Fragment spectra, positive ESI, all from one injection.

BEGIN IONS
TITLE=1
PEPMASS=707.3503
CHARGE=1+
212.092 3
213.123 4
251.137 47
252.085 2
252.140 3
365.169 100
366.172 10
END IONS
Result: Best ion formula, uncertain: C32H52N4NaO12+. RT = 3.2 min.
Peak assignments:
- 365.169 C16H26N2NaO6+
- 251.137 C11H20N2NaO3+
- 213.123 C10H17N2O3+

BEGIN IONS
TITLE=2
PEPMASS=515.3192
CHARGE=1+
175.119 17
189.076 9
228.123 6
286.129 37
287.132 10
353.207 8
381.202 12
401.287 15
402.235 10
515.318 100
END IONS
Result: Likely formula C23H42N6O7 ([M+H]+, ion C23H43N6O7+). RT = 3.2 min.
Peak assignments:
- 515.318 precursor
- 402.235 C17H32N5O6+
- 401.287 C18H37N6O4+
- 381.202 C19H29N2O6+
- 353.207 C18H29N2O5+
- 286.129 C13H20NO6+
- 228.123 C11H18NO4+
- 189.076 C8H13O5+
- 175.119 C6H15N4O2+

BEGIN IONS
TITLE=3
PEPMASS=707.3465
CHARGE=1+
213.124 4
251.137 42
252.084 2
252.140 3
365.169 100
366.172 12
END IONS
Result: Best ion formula, uncertain: C32H52N4NaO12+. RT = 3.2 min.
Peak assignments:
- 365.169 C16H26N2NaO6+
- 251.137 C11H20N2NaO3+

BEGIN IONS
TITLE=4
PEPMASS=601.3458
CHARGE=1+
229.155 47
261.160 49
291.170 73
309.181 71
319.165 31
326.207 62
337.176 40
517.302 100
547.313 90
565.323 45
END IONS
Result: Likely formula C28H48N4O10 ([M+H]+, ion C28H49N4O10+). RT = 3.2 min.
Peak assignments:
- 565.323 C28H45N4O8+ (2 H2O lost)
- 547.313 C28H43N4O7+ (3 H2O lost)
- 337.176 C17H25N2O5+
- 326.207 C16H28N3O4+
- 319.165 C17H23N2O4+
- 309.181 C16H25N2O4+
- 291.170 C16H23N2O3+
- 261.160 C15H21N2O2+
- 229.155 C11H21N2O3+

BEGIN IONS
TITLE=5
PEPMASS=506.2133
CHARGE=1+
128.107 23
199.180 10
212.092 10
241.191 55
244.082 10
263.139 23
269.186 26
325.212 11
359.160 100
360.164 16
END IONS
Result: Likely formula C24H31N3O9 ([M+H]+, ion C24H32N3O9+). This scan alone may not settle the call. RT = 3.3 min.
Peak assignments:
- 359.160 C19H23N2O5+
- 269.186 C14H25N2O3+
- 263.139 C14H19N2O3+
- 244.082 C10H14NO6+
- 241.191 C13H25N2O2+
- 212.092 C10H14NO4+
- 199.180 C11H23N2O+
- 128.107 C7H14NO+

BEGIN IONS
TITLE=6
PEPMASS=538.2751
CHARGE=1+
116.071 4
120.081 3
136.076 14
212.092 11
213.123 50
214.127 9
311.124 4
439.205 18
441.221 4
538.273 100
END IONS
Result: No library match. No formula scored well. By mass alone: 136.076 C8H10NO+, 116.071 C5H10NO2+. Often a marker: 136.076 (tyrosine immonium); isomers are possible. RT = 3.3 min

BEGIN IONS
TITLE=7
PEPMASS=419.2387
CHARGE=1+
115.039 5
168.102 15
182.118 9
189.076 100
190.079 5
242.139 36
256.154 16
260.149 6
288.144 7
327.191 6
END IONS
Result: Best ion formula, uncertain: C19H35N2O8+. RT = 3.3 min.
Peak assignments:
- 327.191 C16H27N2O5+ (C3H8O3 lost)
- 288.144 C13H22NO6+
- 260.149 C12H22NO5+
- 256.154 C13H22NO4+
- 242.139 C12H20NO4+
- 189.076 C8H13O5+
- 182.118 C10H16NO2+
- 168.102 C9H14NO2+
- 115.039 C5H7O3+

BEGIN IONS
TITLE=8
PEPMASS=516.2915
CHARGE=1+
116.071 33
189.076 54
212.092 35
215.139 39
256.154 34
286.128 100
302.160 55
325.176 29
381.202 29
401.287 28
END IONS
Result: Best ion formula, uncertain: C24H42N3O9+. This scan alone may not settle the call. RT = 3.3 min.
Peak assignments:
- 381.202 C19H29N2O6+
- 325.176 C16H25N2O5+
- 302.160 C14H24NO6+
- 286.128 C13H20NO6+
- 256.154 C13H22NO4+
- 215.139 C10H19N2O3+
- 212.092 C10H14NO4+
- 189.076 C8H13O5+
- 116.071 C5H10NO2+

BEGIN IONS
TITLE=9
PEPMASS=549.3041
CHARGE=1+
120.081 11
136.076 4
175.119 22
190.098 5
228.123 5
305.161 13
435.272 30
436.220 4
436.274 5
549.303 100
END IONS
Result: Likely formula C26H40N6O7 ([M+H]+, ion C26H41N6O7+). RT = 3.4 min.
Peak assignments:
- 549.303 precursor
- 436.220 C20H30N5O6+
- 435.272 C21H35N6O4+
- 228.123 C11H18NO4+
- 190.098 C10H12N3O+
- 175.119 C6H15N4O2+
- 136.076 C8H10NO+

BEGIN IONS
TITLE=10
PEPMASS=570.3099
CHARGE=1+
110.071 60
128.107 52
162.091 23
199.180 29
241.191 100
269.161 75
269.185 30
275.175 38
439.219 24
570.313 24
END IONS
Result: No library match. No formula scored well. By mass alone: 128.107 C7H14NO+, 110.071 C5H8N3+. Often a marker: 110.071 (histidine immonium); isomers are possible. RT = 3.4 min

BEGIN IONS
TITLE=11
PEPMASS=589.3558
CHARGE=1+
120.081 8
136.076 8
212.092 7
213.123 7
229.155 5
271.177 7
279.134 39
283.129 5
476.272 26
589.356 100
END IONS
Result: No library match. No formula scored well. By mass alone: 136.076 C8H10NO+. Often a marker: 136.076 (tyrosine immonium); isomers are possible. RT = 3.4 min

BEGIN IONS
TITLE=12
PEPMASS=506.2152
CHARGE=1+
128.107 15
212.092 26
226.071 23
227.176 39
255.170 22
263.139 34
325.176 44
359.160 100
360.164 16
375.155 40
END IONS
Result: Best ion formula, uncertain: C24H32N3O9+. RT = 3.4 min.
Peak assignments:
- 375.155 C19H23N2O6+
- 359.160 C19H23N2O5+
- 325.176 C16H25N2O5+
- 263.139 C14H19N2O3+
- 255.170 C13H23N2O3+
- 227.176 C12H23N2O2+
- 226.071 C10H12NO5+
- 212.092 C10H14NO4+
- 128.107 C7H14NO+

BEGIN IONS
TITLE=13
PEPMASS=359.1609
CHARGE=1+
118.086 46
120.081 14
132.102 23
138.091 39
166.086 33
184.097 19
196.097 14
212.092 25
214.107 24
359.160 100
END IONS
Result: Likely formula C19H22N2O5 ([M+H]+, ion C19H23N2O5+). RT = 3.4 min.
Peak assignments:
- 359.160 precursor
- 214.107 C10H16NO4+
- 212.092 C10H14NO4+
- 196.097 C10H14NO3+
- 184.097 C9H14NO3+
- 166.086 C9H12NO2+
- 138.091 C8H12NO+
- 132.102 C6H14NO2+
- 118.086 C5H12NO2+

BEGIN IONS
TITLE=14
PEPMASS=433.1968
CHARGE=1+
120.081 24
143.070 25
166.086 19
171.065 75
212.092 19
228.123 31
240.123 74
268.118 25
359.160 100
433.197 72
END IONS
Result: Likely formula C22H28N2O7 ([M+H]+, ion C22H29N2O7+). RT = 3.5 min.
Peak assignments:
- 433.197 precursor
- 359.160 C19H23N2O5+ (C3H6O2 lost)
- 268.118 C13H18NO5+
- 240.123 C12H18NO4+
- 228.123 C11H18NO4+
- 212.092 C10H14NO4+
- 171.065 C8H11O4+
- 166.086 C9H12NO2+
- 143.070 C7H11O3+

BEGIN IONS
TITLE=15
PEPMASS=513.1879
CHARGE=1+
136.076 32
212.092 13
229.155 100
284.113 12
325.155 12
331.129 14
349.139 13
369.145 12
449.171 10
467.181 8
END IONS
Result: Likely formula C26H28N2O9 ([M+H]+, ion C26H29N2O9+). RT = 3.5 min.
Peak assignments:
- 467.181 C25H27N2O7+ (CH2O2 lost)
- 449.171 C25H25N2O6+ (CH2O2 + H2O lost)
- 369.145 C20H21N2O5+
- 349.139 C17H21N2O6+
- 331.129 C17H19N2O5+
- 325.155 C19H21N2O3+
- 284.113 C13H18NO6+
- 229.155 C11H21N2O3+
- 212.092 C10H14NO4+
- 136.076 C8H10NO+

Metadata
Species: Niastella sp. CF465
MS platform: Q Exactive
Strain: Niastella sp. CF465
Medium: R2A
Method: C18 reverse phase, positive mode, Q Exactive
Extract: methanol-water (1:1)
Material: culture supernatant
Title: Populus trees 153 microbial isolates
